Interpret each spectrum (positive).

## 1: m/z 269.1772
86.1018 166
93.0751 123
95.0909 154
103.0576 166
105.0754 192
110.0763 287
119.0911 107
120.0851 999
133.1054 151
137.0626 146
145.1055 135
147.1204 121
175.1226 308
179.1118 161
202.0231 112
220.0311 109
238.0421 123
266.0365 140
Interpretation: Ion formula probably C15H25O4+. A better scan would help confirm this. Some main peaks are unassigned, so the spectrum may be mixed. Eluted at 3.1 min.

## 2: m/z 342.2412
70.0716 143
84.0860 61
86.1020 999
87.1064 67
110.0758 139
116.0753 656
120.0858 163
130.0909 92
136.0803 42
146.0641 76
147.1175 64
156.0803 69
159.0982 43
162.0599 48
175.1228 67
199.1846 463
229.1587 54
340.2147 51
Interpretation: Ion formula probably C17H32N3O4+. Some main peaks are unassigned, so the spectrum may be mixed. Eluted at 3.2 min.

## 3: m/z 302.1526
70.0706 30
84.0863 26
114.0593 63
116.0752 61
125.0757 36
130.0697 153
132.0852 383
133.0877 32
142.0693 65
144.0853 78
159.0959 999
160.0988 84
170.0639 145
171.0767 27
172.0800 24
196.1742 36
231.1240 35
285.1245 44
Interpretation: Ion formula probably C16H20N3O3+. A better scan would help confirm this. Some main peaks are unassigned, so the spectrum may be mixed. Eluted at 3.2 min.

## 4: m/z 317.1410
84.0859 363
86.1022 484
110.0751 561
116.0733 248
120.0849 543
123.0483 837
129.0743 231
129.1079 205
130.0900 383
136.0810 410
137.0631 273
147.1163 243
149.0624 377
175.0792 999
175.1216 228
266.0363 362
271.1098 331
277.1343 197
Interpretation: Ion formula probably C18H21O5+. A better scan would help confirm this. Some main peaks are unassigned, so the spectrum may be mixed. Eluted at 3.2 min.

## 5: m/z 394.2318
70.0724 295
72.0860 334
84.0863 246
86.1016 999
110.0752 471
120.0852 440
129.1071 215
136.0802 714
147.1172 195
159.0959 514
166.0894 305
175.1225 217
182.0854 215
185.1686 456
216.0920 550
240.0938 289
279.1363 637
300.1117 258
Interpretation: Ion formula probably C20H32N3O5+. A better scan would help confirm this. Eluted at 3.2 min.

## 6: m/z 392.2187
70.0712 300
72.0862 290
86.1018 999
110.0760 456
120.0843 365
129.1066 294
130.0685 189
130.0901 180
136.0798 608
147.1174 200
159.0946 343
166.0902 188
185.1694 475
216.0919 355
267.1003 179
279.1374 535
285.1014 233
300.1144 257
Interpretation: Ion formula probably C20H30N3O5+. A better scan would help confirm this. Some main peaks are unassigned, so the spectrum may be mixed. Eluted at 3.2 min.

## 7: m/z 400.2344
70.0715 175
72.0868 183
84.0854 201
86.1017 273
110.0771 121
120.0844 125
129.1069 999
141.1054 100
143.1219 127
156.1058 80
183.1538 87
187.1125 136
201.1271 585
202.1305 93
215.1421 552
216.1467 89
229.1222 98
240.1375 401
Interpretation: No annotation. Eluted at 3.2 min.

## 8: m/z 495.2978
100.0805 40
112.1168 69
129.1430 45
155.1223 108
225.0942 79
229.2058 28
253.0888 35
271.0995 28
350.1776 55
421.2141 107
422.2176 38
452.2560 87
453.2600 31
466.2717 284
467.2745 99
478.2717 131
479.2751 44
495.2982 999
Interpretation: Ion C28H39N4O4+, likely [M+H]+ of C28H38N4O4; structure open. Class: Macrolactams. Eluted at 3.2 min.
Ranked candidates for C28H38N4O4 [M+H]+: O=C1CC2NCCCNCCCCN(CCCN1)C(=O)CCc1ccc(O)c(c1)Oc1ccc2cc1 (in silico): 0.17; not listed: 0.83
Peaks: m/z 225.0942 C15H13O2+; m/z 253.0888 C16H13O3+; m/z 350.1776 C22H24NO3+; m/z 421.2141 C25H29N2O4+; m/z 452.2560 C26H34N3O4+; m/z 466.2717 C27H36N3O4+; m/z 478.2717 C28H36N3O4+; m/z 495.2982 C28H39N4O4+ precursor

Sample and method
Source: Mus musculus
MS platform: impact
Infection phase: post
Material: feces
Extract: 50% methanol
Method: LC-MS C18 positive ESI, maXis Impact
Treatment: uninfected control
Time: day 17 post-infection
Health: healthy
Latitude and longitude as deposited: 32.84 N, 117.26 W
